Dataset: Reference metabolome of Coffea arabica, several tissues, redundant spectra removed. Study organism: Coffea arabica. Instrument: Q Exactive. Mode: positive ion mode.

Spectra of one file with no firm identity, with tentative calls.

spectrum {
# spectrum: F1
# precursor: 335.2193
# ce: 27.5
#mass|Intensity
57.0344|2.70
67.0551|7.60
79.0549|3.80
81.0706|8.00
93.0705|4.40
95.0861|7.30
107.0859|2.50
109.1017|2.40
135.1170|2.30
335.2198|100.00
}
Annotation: C18H32NaO4+; most likely C18H32O4 as [M+Na]+. No structure assigned. Estimated probability 0.76.
Peaks: 335.2198 precursor; 135.1170 C10H15+; 109.1017 C8H13+; 107.0859 C8H11+; 95.0861 C7H11+; 93.0705 C7H9+; 81.0706 C6H9+; 79.0549 C6H7+; 67.0551 C5H7+; 57.0344 C3H5O+

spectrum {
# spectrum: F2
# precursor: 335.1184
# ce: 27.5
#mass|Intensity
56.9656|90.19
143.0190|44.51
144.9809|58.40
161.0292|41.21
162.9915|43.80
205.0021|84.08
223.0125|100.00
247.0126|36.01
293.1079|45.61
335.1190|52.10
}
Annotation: Losses from the precursor: C2H2O to 293.1079.

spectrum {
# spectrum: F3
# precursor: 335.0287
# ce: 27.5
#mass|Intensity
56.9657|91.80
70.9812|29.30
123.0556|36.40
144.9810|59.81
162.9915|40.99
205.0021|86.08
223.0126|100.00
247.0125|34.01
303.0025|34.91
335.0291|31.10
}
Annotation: Reads as calcium adduct ion (CaC10H15O10+). Estimated probability 0.63.

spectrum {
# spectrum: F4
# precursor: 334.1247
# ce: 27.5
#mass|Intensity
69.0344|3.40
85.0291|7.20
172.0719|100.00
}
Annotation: Best ion formula, uncertain: C12H20N3O8+. Estimated probability 0.74.
Peaks: 172.0719 C6H10N3O3+ loss of C6H10O5; 85.0291 C4H5O2+

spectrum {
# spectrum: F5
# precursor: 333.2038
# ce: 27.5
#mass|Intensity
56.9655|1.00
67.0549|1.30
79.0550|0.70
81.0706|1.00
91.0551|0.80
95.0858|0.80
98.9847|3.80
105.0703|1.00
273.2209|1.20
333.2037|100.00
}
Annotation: Best ion formula, uncertain: C18H30NaO4+. Estimated probability 0.51.
Peaks: 333.2037 precursor; 105.0703 C8H9+; 95.0858 C7H11+; 91.0551 C7H7+; 81.0706 C6H9+; 79.0550 C6H7+; 67.0549 C5H7+

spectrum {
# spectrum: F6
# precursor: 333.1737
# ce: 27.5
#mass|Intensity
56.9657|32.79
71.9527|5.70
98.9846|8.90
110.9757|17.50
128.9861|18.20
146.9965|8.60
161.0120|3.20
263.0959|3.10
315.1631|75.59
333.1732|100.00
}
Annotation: Reads as calcium adduct ion (CaC18H29O3+). Estimated probability 0.52.

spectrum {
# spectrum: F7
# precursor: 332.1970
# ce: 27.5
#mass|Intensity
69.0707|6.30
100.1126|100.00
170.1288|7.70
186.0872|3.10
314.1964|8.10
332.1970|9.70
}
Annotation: Best ion formula, uncertain: C18H26N3O3+. Estimated probability 0.73.
Peaks: 332.1970 precursor; 170.1288 C8H16N3O+ loss of C10H10O2; 100.1126 C6H14N+; 69.0707 C5H9+

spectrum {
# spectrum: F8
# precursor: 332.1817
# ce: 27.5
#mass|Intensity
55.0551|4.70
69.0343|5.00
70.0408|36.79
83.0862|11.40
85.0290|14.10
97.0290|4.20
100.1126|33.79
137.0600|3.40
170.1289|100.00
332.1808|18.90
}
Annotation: Best ion formula, uncertain: C14H26N3O6+. Estimated probability 0.51.
Peaks: 332.1808 precursor; 170.1289 C8H16N3O+ loss of C6H10O5; 100.1126 C6H14N+; 97.0290 C5H5O2+; 85.0290 C4H5O2+; 83.0862 C6H11+; 69.0343 C4H5O+; 55.0551 C4H7+

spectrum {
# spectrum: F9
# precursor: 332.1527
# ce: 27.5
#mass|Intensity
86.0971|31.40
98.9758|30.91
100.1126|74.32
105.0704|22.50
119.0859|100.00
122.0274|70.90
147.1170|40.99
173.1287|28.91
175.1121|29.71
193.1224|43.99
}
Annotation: Best ion formula, uncertain: C15H26NO5S+. Estimated probability 0.82.
Peaks: 193.1224 C12H17O2+ loss of C3H9NO3S; 175.1121 C12H15O+ loss of C3H11NO4S; 147.1170 C11H15+ loss of C4H11NO5S; 122.0274 C3H8NO2S+; 119.0859 C9H11+; 105.0704 C8H9+; 100.1126 C6H14N+; 98.9758 H3O4S+; 86.0971 C5H12N+

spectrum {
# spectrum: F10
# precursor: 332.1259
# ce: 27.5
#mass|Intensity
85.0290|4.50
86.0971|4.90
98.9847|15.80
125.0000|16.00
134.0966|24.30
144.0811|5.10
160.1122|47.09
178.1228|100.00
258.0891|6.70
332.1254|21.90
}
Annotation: Tentative formulas, best first: C14H23NO6P+ (score 0.09, explains 95%). Fragments with one fitting formula: 160.1122 C11H14N+, 144.0811 C10H10N+, 134.0966 C9H12N+.

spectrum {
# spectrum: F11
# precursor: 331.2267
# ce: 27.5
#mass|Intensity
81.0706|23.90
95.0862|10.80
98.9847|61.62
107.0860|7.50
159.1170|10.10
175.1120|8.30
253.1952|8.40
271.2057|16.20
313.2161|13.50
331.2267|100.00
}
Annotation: C21H31O3+; most likely C21H30O3 as [M+H]+. No structure assigned. Estimated probability 1.00.
Peaks: 331.2267 precursor; 313.2161 C21H29O2+ loss of H2O; 271.2057 C19H27O+ loss of C2H4O2; 253.1952 C19H25+ loss of C2H6O3; 175.1120 C12H15O+ loss of C9H16O2; 159.1170 C12H15+ loss of C9H16O3; 107.0860 C8H11+; 95.0862 C7H11+; 81.0706 C6H9+
Structure candidates for C21H30O3 [M+H]+, most likely first: 0.30 6beta-hydroxyprogesterone, CC(=O)C1CCC2C3CC(O)C4=CC(=O)CCC4(C)C3CCC12C; 0.17 7-Ketopregnenolone, CC(=O)C1CCC2C3C(=O)C=C4CC(O)CCC4(C)C3CCC12C; 0.10 CC(=O)C1CCC2C3=CC=C4CC(O)(O)CCC4(C)C3CCC12C; 0.07 CC(=O)C1CCC2C3CCC4CC5CCC4(C)C3(O5)C(=O)CC12C; 0.04 4beta,5beta-Epoxypregnane-3,20-dione, CC(=O)C1CCC2C3CCC45OC4C(=O)CCC5(C)C3CCC12C; 0.32 something else

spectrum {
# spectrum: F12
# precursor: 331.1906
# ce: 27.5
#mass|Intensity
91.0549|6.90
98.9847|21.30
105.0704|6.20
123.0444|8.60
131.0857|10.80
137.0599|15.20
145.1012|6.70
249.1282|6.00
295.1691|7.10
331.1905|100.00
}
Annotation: Composition C20H27O4+; not identified further. Estimated probability 0.98.
Peaks: 331.1905 precursor; 295.1691 C20H23O2+ loss of 2 H2O; 249.1282 C18H17O+ loss of C2H10O3; 145.1012 C11H13+ loss of C9H14O4; 137.0599 C8H9O2+ loss of C12H18O2; 131.0857 C10H11+; 123.0444 C7H7O2+; 105.0704 C8H9+; 91.0549 C7H7+

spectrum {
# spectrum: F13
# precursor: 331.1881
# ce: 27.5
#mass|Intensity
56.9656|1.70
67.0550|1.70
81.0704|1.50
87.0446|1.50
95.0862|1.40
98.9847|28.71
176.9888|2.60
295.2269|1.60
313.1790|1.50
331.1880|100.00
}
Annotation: Best ion formula, uncertain: C18H28NaO4+. Estimated probability 0.78.
Peaks: 331.1880 precursor; 313.1790 C18H26NaO3+ loss of H2O; 95.0862 C7H11+; 87.0446 C4H7O2+; 81.0704 C6H9+; 67.0550 C5H7+

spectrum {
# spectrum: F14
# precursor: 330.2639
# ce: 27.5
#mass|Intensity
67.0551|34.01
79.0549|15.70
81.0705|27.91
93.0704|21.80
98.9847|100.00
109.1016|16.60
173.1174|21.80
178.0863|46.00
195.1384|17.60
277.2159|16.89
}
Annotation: C18H36NO4+; most likely C18H32O4 as [M+NH4]+. No structure assigned. Estimated probability 0.89.
Peaks: 277.2159 C18H29O2+ loss of 2 H2O + NH3; 173.1174 C9H17O3+ loss of C9H19NO; 109.1016 C8H13+; 93.0704 C7H9+; 81.0705 C6H9+; 79.0549 C6H7+; 67.0551 C5H7+

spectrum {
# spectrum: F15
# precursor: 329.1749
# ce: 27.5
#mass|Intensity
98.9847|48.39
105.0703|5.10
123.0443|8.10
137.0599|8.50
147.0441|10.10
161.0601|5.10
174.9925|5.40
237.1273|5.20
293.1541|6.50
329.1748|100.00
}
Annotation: C20H25O4+; most likely C20H24O4 as [M+H]+. No structure assigned.

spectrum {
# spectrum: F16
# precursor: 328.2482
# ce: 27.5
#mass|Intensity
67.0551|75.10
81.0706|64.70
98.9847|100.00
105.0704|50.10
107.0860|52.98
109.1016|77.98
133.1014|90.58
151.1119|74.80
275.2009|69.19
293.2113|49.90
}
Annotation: C18H34NO4+; most likely C18H30O4 as [M+NH4]+. No structure assigned. Estimated probability 0.97.
Peaks: 293.2113 C18H29O3+ loss of H2O + NH3; 275.2009 C18H27O2+ loss of 2 H2O + NH3; 151.1119 C10H15O+ loss of C8H19NO3; 133.1014 C10H13+ loss of C8H21NO4; 109.1016 C8H13+; 107.0860 C8H11+; 105.0704 C8H9+; 81.0706 C6H9+; 67.0551 C5H7+

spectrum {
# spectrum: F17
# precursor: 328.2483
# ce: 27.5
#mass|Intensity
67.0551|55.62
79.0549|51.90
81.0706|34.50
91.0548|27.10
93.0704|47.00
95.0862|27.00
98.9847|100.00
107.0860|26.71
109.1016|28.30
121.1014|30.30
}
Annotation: C18H34NO4+; most likely C18H30O4 as [M+NH4]+. No structure assigned. Estimated probability 0.81.
Peaks: 121.1014 C9H13+; 109.1016 C8H13+; 107.0860 C8H11+; 95.0862 C7H11+; 93.0704 C7H9+; 91.0548 C7H7+; 81.0706 C6H9+; 79.0549 C6H7+; 67.0551 C5H7+

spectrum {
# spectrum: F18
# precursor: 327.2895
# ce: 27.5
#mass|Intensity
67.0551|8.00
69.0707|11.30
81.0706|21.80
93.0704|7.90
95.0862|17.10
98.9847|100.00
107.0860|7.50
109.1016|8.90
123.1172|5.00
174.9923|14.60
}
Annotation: C20H39O3+; most likely C20H38O3 as [M+H]+. No structure assigned. Some main peaks are unassigned, so the spectrum may be mixed.

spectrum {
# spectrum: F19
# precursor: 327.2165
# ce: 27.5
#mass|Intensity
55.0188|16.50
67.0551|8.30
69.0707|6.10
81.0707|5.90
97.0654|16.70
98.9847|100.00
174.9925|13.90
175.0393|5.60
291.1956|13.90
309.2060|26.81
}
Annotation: Composition C18H31O5+; not identified further. Some main peaks are unassigned, so the spectrum may be mixed.

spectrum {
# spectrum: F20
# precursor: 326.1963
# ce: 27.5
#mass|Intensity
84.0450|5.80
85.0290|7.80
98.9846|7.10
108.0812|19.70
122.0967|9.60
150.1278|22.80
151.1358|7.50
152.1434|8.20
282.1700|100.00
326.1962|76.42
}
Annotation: Best ion formula, uncertain: C17H28NO5+. The call may need more than this one scan. Estimated probability 0.63.
Peaks: 326.1962 precursor; 282.1700 C15H24NO4+ loss of C2H4O; 152.1434 C10H18N+ loss of C7H10O5; 150.1278 C10H16N+ loss of C7H12O5; 122.0967 C8H12N+; 108.0812 C7H10N+; 85.0290 C4H5O2+; 84.0450 C4H6NO+

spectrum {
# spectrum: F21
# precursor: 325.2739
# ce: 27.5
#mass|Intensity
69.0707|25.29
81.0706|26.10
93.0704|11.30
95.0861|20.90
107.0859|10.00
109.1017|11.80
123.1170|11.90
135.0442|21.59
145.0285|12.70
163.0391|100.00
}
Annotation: C20H37O3+; most likely C20H36O3 as [M+H]+. No structure assigned.

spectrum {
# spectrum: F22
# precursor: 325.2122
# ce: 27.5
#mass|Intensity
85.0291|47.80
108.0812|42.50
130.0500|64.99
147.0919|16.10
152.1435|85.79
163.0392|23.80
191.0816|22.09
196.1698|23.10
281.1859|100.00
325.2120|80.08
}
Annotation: Losses from the precursor: C5H7NO3 to 196.1698. Fragments with one fitting formula: 152.1435 C10H18N+, 147.0919 C9H11N2+, 130.0500 C5H8NO3+, 108.0812 C7H10N+, 85.0291 C4H5O2+.

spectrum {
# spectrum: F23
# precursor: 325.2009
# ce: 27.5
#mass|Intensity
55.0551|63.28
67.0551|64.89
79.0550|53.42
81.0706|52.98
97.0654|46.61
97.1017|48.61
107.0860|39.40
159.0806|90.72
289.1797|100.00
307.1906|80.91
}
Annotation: Losses from the precursor: H2O to 307.1906, 2 H2O to 289.1797. Fragments with one fitting formula: 107.0860 C8H11+, 97.1017 C7H13+, 97.0654 C6H9O+, 81.0706 C6H9+.

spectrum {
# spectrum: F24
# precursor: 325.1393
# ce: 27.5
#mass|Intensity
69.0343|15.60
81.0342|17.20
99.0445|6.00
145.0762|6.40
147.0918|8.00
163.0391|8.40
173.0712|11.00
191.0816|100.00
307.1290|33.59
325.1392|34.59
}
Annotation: Likely Quinoxalinedione + 2Methyl +, Cc1cc2[nH]c(=O)c(=O)n(CC(O)C(O)C(O)CO)c2cc1C (C15H20N2O6, [M+H]+). Class: Diazanaphthalenes. Estimated probability 0.83.
Peaks: 325.1392 precursor; 307.1290 C15H19N2O5+ loss of H2O; 191.0816 C10H11N2O2+ (*n1c(=O)c(=O)[nH]c2cc(C)c(C)cc21); 173.0712 C10H9N2O+ loss of C5H12O5; 163.0391 C9H7O3+ loss of C6H14N2O3; 147.0918 C9H11N2+ loss of C6H10O6; 145.0762 C9H9N2+ loss of C6H12O6; 99.0445 C5H7O2+; 81.0342 C5H5O+; 69.0343 C4H5O+
Structure candidates for C15H20N2O6 [M+H]+, most likely first: 0.83 Quinoxalinedione + 2Methyl +, Cc1cc2[nH]c(=O)c(=O)n(CC(O)C(O)C(O)CO)c2cc1C; 0.17 something else

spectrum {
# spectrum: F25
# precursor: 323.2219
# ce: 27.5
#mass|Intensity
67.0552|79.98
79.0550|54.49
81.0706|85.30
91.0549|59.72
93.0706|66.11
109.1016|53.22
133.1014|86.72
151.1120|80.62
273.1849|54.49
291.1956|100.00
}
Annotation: A weak lead: FA 18:4;O2 methyl ester, C19H30O4, [M+H]+. Estimated probability 0.52.
Peaks: 291.1956 C18H27O3+ loss of CH4O; 273.1849 C18H25O2+ loss of CH6O2; 151.1120 C10H15O+ loss of C9H16O3; 133.1014 C10H13+ loss of C9H18O4; 109.1016 C8H13+; 93.0706 C7H9+; 91.0549 C7H7+; 81.0706 C6H9+; 79.0550 C6H7+; 67.0552 C5H7+

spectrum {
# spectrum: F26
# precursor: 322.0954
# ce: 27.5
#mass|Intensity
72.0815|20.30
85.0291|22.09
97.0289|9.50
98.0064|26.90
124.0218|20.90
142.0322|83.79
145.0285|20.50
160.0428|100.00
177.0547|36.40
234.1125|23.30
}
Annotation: C12H20NO7S+; most likely C12H19NO7S as [M+H]+. No structure assigned. Estimated probability 0.89.
Peaks: 177.0547 C10H9O3+ loss of C2H11NO4S; 160.0428 C6H10NO2S+ loss of C6H10O5; 145.0285 C9H5O2+ loss of C3H15NO5S; 142.0322 C6H8NOS+ loss of C6H12O6; 124.0218 C6H6NS+ loss of C6H14O7; 98.0064 C4H4NS+; 97.0289 C5H5O2+; 85.0291 C4H5O2+; 72.0815 C4H10N+

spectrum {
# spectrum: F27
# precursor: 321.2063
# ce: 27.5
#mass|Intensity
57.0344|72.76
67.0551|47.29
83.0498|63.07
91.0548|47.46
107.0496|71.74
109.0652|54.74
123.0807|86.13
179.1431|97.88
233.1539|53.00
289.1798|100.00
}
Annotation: A weak lead: FA 18:5;O2 methyl ester, C19H28O4, [M+H]+. Estimated probability 0.50.
Peaks: 289.1798 C18H25O3+ loss of CH4O; 233.1539 C15H21O2+ loss of C4H8O2; 179.1431 C12H19O+ loss of C7H10O3; 123.0807 C8H11O+ loss of C11H18O3; 109.0652 C7H9O+; 107.0496 C7H7O+; 91.0548 C7H7+; 83.0498 C5H7O+; 67.0551 C5H7+; 57.0344 C3H5O+

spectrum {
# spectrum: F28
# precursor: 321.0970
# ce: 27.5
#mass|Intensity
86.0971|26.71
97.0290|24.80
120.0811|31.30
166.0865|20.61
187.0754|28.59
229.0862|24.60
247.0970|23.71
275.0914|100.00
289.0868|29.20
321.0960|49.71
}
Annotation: Losses from the precursor: CH2O2 to 275.0914, C2H2O3 to 247.0970. Fragments with one fitting formula: 120.0811 C8H10N+, 97.0290 C5H5O2+, 86.0971 C5H12N+.

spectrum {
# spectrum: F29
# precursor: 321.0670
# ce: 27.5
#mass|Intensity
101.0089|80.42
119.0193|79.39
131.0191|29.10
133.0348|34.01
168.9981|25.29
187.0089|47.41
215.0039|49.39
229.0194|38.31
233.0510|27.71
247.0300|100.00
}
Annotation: No confident match or formula.

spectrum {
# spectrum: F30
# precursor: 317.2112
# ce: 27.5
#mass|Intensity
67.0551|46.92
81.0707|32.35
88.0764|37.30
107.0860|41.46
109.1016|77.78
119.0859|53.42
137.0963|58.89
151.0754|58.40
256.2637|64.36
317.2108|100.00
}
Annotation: Fragments with one fitting formula: 137.0963 C9H13O+, 119.0859 C9H11+, 109.1016 C8H13+, 107.0860 C8H11+, 88.0764 C4H10NO+.

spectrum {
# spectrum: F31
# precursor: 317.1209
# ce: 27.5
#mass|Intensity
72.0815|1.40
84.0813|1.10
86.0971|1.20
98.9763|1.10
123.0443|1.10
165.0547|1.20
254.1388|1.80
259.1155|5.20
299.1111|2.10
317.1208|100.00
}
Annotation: Losses from the precursor: H2O to 299.1111. Fragments with one fitting formula: 123.0443 C7H7O2+, 86.0971 C5H12N+, 84.0813 C5H10N+, 72.0815 C4H10N+.

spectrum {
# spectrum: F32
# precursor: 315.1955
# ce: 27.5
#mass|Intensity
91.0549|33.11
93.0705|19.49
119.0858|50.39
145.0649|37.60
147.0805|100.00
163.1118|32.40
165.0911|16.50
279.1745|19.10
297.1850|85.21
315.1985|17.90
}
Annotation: Tentatively Kahweol, CC12C=Cc3occc3C1CCC13CC(CCC12)C(O)(CO)C3 (C20H26O3, [M+H]+). Estimated probability 0.61.
Peaks: 315.1985 precursor; 297.1850 C20H25O2+ loss of H2O; 279.1745 C20H23O+ loss of 2 H2O; 165.0911 C10H13O2+ loss of C10H14O; 163.1118 C11H15O+ loss of C9H12O2; 147.0805 C10H11O+ loss of C10H16O2; 145.0649 C10H9O+ loss of C10H18O2; 119.0858 C9H11+ loss of C11H16O3; 93.0705 C7H9+; 91.0549 C7H7+
Structure candidates for C20H26O3 [M+H]+, most likely first: 0.61 Kahweol, CC12C=Cc3occc3C1CCC13CC(CCC12)C(O)(CO)C3; 0.39 something else

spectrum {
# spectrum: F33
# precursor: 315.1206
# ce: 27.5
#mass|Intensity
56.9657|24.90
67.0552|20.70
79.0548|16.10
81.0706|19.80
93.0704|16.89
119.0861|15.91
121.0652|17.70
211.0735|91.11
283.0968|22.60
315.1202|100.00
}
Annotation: Best ion formula, uncertain: C16H20NaO5+. Estimated probability 0.53.
Peaks: 315.1202 precursor; 211.0735 C12H12NaO2+ loss of C4H8O3; 121.0652 C8H9O+ loss of C8H11NaO4; 119.0861 C9H11+ loss of C7H9NaO5; 93.0704 C7H9+; 81.0706 C6H9+; 79.0548 C6H7+; 67.0552 C5H7+

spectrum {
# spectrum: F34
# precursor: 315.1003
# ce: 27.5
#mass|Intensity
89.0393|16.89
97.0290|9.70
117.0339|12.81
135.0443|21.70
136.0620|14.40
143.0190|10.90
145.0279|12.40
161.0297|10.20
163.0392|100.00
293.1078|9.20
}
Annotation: Fragments with one fitting formula: 136.0620 C5H6N5+, 97.0290 C5H5O2+, 89.0393 C7H5+.
